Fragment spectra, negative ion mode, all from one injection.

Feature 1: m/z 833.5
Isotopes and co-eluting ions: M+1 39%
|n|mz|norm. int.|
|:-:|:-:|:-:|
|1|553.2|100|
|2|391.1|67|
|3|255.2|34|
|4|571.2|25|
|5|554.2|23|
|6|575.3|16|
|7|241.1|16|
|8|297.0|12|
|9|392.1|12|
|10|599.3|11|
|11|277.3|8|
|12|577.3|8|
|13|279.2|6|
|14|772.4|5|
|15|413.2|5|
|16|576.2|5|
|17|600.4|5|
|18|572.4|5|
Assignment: Best ion formula, uncertain: C43H78O13P-. The call may need more than this one scan. RT = 64.7 min Energy setting: 35.

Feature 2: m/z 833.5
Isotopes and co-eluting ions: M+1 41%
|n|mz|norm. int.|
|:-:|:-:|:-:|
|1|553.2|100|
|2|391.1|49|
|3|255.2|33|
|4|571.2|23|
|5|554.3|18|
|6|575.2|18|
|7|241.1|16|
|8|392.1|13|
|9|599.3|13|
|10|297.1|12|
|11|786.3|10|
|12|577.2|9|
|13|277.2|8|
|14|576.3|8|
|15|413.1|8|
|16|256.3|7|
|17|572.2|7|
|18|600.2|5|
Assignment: Best ion formula, uncertain: C43H78O13P-. The call may need more than this one scan. RT = 67.5 min Energy setting: 35.

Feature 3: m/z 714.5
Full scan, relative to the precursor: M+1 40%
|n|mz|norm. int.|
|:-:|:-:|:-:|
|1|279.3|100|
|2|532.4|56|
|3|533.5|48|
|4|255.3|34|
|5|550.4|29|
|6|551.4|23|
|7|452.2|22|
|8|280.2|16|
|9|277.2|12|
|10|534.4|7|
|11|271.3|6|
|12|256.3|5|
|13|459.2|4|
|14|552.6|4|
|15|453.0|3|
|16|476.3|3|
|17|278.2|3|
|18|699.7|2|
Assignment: Best ion formula, uncertain: C39H73NO8P-. The call may need more than this one scan. RT = 70.8 min Energy setting: 35.

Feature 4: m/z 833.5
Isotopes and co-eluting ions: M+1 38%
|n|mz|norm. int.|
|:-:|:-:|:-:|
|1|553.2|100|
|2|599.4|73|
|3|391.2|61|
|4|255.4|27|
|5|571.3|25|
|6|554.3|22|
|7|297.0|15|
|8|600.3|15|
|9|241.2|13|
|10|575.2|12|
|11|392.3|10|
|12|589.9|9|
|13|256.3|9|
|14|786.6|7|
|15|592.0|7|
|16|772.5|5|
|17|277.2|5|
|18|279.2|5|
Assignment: Best ion formula, uncertain: C43H78O13P-. The call may need more than this one scan. RT = 58.0 min Energy setting: 35.

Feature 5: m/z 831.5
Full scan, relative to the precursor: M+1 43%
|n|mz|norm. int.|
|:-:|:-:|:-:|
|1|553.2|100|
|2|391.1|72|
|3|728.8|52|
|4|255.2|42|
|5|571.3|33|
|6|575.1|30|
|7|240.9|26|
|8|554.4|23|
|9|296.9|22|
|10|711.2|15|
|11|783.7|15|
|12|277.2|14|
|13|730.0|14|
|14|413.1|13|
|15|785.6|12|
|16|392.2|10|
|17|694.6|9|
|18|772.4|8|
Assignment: Best ion formula, uncertain: C43H76O13P-. The call may need more than this one scan. RT = 57.9 min Energy setting: 35.

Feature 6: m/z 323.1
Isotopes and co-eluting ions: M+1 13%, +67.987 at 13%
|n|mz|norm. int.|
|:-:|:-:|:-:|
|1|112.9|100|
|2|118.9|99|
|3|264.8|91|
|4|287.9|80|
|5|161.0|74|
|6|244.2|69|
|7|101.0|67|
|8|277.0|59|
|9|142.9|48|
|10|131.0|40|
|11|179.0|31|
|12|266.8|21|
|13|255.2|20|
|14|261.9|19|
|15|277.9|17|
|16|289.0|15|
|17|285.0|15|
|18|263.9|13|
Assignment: Best ion formula, uncertain: C13H23O9-. The call may need more than this one scan. RT = 17.2 min Energy setting: 35.

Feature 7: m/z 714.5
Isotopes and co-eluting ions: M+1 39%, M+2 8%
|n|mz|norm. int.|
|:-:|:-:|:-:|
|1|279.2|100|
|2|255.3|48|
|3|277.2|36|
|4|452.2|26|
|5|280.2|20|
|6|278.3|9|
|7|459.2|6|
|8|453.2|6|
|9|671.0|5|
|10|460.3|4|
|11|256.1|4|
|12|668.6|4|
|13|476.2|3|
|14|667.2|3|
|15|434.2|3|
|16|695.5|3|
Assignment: Best ion formula, uncertain: C39H73NO8P-. The call may need more than this one scan. RT = 66.2 min Energy setting: 35.

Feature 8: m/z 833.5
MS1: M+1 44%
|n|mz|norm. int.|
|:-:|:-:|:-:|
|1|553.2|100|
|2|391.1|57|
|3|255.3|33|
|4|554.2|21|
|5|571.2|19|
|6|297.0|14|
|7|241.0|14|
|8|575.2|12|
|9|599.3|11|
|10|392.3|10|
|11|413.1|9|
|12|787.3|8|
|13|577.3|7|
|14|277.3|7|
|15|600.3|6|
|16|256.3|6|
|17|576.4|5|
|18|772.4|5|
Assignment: Best ion formula, uncertain: C43H78O13P-. The call may need more than this one scan. RT = 66.2 min Energy setting: 35.

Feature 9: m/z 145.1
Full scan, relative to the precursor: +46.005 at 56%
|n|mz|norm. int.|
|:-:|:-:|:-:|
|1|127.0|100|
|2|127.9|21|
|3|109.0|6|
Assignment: Best ion formula, uncertain: C5H9N2O3-. The call may need more than this one scan. RT = 5.7 min Energy setting: 35.

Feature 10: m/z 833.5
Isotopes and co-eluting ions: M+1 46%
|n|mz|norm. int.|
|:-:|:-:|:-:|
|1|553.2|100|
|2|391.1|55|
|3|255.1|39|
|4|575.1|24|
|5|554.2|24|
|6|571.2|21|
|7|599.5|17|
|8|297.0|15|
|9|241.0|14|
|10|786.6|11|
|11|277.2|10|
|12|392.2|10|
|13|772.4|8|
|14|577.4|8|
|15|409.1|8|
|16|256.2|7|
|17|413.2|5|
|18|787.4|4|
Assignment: Best ion formula, uncertain: C43H78O13P-. The call may need more than this one scan. RT = 62.6 min Energy setting: 35.

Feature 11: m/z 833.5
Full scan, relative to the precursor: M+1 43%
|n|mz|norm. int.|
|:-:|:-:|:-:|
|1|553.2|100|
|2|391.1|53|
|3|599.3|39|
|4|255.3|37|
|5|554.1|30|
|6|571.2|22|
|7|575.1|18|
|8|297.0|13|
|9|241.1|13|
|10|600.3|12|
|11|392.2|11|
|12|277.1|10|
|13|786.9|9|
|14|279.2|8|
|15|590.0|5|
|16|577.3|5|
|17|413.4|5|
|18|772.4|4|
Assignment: Best ion formula, uncertain: C43H78O13P-. The call may need more than this one scan. RT = 59.2 min Energy setting: 35.

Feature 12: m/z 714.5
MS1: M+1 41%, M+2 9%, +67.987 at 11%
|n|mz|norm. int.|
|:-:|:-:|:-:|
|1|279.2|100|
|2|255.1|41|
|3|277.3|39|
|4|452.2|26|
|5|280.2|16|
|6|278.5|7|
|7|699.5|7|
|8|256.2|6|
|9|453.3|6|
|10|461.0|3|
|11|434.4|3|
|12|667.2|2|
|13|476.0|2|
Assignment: Best ion formula, uncertain: C39H73NO8P-. The call may need more than this one scan. RT = 76.1 min Energy setting: 35.

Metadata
Acquired on: Thermo Scientific LTQ FT
Accession: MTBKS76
